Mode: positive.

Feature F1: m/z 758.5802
(60.0824,9),(71.0747,4),(86.0982,39),(98.9860,3),(125.0017,25),(184.0759,100) (C12H10NO+),(758.5791,59) (C41H81N3O7P+ precursor).
Annotation: Tentative composition C41H81N3O7P+. Another ion of the same compound would help confirm this. (p = 0.51). RT 12.9 min.

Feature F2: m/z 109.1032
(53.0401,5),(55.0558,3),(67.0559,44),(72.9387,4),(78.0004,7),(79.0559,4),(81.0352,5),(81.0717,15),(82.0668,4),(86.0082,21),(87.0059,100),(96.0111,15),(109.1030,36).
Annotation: Precursor loses C2H4 to 81.0717, C3H6 to 67.0559. Formula: undetermined. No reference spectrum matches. RT 17.8 min.

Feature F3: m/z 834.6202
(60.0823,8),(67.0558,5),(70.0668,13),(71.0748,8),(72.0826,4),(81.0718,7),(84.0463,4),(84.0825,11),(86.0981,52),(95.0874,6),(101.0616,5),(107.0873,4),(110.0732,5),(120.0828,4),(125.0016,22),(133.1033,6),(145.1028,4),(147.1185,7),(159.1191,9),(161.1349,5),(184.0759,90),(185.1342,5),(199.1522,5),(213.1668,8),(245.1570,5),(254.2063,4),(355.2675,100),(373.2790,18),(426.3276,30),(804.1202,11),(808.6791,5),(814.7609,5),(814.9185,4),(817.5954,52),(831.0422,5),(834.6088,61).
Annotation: Tentative composition C45H89NO10P+. This spectrum alone may not be enough to confirm it. RT 7.5 min.

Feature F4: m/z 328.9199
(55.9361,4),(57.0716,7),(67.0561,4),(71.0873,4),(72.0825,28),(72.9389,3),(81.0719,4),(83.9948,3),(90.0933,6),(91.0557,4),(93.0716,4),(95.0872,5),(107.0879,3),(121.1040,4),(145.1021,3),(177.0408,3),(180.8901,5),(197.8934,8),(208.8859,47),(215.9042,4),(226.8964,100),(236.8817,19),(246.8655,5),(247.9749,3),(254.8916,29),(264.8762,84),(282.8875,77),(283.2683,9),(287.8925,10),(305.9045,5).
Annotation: Likely inorganic or metal-containing ion. (p = 0.80). RT 16.6 min.

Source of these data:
Organism: Homo sapiens
Study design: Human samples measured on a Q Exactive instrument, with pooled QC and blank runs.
Method: Q Exactive
Dataset: data grenoble-08-06-2020-blabla
